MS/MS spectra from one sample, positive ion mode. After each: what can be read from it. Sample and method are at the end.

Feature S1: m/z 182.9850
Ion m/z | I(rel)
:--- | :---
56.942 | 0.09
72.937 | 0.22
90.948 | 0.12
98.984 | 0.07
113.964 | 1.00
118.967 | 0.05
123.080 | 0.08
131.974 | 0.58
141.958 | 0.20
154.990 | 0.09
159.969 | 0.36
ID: Reads as inorganic or metal-containing ion. Retention 485 s.

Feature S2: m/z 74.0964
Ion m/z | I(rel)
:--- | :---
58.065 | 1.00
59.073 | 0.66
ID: Ion C4H12N+, likely [M+H]+ of C4H11N; structure open. Likely class: Organonitrogen compounds. Retention 487 s.
Ranked candidates: N,N-Dimethylethylamine, CCN(C)C as [M+H]+ 0.30; Diethylamine, CCNCC as [M+H]+ 0.15; Tetramethylammonium, C[N+](C)(C)C as [M]+ 0.14; none of these 0.41

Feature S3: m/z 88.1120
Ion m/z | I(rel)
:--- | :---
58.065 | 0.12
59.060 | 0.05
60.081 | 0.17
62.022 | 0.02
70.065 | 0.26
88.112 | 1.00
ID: Ion C5H14N+, likely [M+H]+ of C5H13N; structure open. Retention 490 s.

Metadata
Organism or sample type: Komagataella phaffii
Acquired on: Q Exactive HF
Method: reverse phase, positive mode, DDA, Q Exactive HF
Data set: Komagataella phaffii metabolites RP ACN
MassIVE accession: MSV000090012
